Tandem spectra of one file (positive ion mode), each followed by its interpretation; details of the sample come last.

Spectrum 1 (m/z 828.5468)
184.0733; 100
86.0969; 56 [C5H12N+]
645.4844; 22
124.9999; 21
146.9817; 21 [C2H5NaO4P+]
769.4760; 14 [C43H71NaO8P+ loss of C3H9N]
828.5470; 10 [C46H80NNaO8P+ precursor]
71.0735; 8
185.0768; 7
91.0547; 6 [C7H7+]
67.0549; 6 [C5H7+]
60.0815; 6 [C3H10N+]
81.0704; 5 [C6H9+]
95.0859; 4 [C7H11+]
79.0548; 4
98.9844; 3
93.0703; 3
71.0862; 3
104.1073; 2
87.1002; 2
186.0776; 2
105.0702; 2
131.0858; 2
117.0701; 2
85.1017; 2
69.0704; 2
810.6032; 2
119.0857; 2
623.5022; 2
109.1010; 1
83.0861; 1
Interpretation: Best ion formula, uncertain: C46H80NNaO8P+. Class: Glycerophospholipids. (p = 0.85). Retention time: 223 s.

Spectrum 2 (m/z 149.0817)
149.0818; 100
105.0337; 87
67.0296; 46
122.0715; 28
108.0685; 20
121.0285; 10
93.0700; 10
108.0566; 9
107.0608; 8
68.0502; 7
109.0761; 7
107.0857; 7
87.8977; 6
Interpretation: C7H9N4+; most likely C7H8N4 as [M+H]+. No structure assigned. Retention time: 231 s.

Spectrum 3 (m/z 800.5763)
184.0732; 100 [C5H15NO4P+]
86.0968; 33 [C5H12N+]
124.9998; 22 [C2H6O4P+]
60.0814; 6 [C3H10N+]
800.5786; 6 [C44H83NO9P+ precursor]
71.0735; 4
104.1072; 3
98.9845; 3
Interpretation: Best ion formula, uncertain: C44H83NO9P+. Class: Glycerophospholipids. (p = 0.88). Retention time: 222 s.

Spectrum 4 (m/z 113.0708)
83.0608; 100 [C4H7N2+ loss of CH2O]
70.0293; 14 [C3H4NO+ loss of C2H5N]
54.0346; 12 [C3H4N+ loss of C2H5NO]
96.0083; 8
113.0711; 8 [C5H9N2O+ precursor]
70.0657; 4 [C4H8N+ loss of HNCO]
96.0810; 4
95.0609; 2
90.0012; 2
99.0064; 1
60.0450; 1
95.0242; 1
Interpretation: C5H9N2O+; most likely C5H8N2O as [M+H]+. No structure assigned. (p = 0.86). Retention time: 229 s.

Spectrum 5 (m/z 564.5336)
282.2784; 100 [C18H36NO+]
280.2638; 19 [C18H34NO+]
69.0705; 14 [C5H9+]
264.2675; 13
67.0549; 13 [C5H7+]
81.0704; 12 [C6H9+]
95.0862; 10 [C7H11+]
57.0706; 9 [C4H9+]
423.3101; 9
79.0547; 9 [C6H7+]
184.0727; 9
55.0550; 9 [C4H7+]
93.0703; 8 [C7H9+]
252.2683; 8 [C17H34N+]
56.0502; 8 [C3H6N+]
85.1017; 7 [C6H13+]
83.0864; 7 [C6H11+]
205.2238; 6
318.9034; 6
436.1890; 6
Interpretation: Probably Cer 36:2;O2, C36H69NO3, as [M+H]+. (p = 0.75). Retention time: 229 s.

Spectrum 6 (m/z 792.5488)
184.0732; 100 [C5H15NO4P+]
651.5333; 59
86.0968; 34 [C5H12N+]
124.9998; 19 [C2H6O4P+]
91.0546; 16 [C7H7+]
67.0548; 14 [C5H7+]
81.0704; 11 [C6H9+]
57.0706; 11 [C4H9+]
95.0858; 10 [C7H11+]
79.0547; 9 [C6H7+]
93.0702; 8 [C7H9+]
71.0861; 8 [C5H11+]
105.0702; 8 [C8H9+]
69.0705; 5 [C5H9+]
131.0855; 5 [C10H11+]
117.0700; 5 [C9H9+]
60.0815; 5 [C3H10N+]
55.0550; 5 [C4H7+]
83.0860; 5 [C6H11+]
85.1016; 5 [C6H13+]
109.1013; 4
119.0855; 4
98.9846; 3
71.0735; 3
97.1014; 3
107.0858; 3
95.0495; 3
129.0700; 3
146.9815; 3
104.1074; 2
341.3041; 2
145.1010; 2
133.1014; 2
121.1016; 2
185.0767; 2
72.0810; 2
Interpretation: Best ion formula, uncertain: C45H79NO8P+. Class: Glycerophospholipids. (p = 0.85). Retention time: 233 s.

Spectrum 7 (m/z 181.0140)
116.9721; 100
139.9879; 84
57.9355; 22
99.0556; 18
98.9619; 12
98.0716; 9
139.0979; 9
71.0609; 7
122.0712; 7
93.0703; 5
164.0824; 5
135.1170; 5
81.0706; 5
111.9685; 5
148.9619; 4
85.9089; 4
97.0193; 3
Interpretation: Likely inorganic or metal-containing ion. (p = 0.80). Retention time: 225 s.

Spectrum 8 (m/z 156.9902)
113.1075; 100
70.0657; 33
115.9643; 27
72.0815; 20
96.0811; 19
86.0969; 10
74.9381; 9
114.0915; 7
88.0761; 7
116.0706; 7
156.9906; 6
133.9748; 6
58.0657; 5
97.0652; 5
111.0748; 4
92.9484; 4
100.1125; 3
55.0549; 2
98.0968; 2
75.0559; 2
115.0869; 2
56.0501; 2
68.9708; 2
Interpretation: No formula scored well. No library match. Retention time: 226 s.

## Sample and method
Sample origin: Golden Syrian hamster
MS platform: Q Exactive Plus
Material: liver
Health: infected with Leishmania donovani
Treatment: no antibiotics
Method: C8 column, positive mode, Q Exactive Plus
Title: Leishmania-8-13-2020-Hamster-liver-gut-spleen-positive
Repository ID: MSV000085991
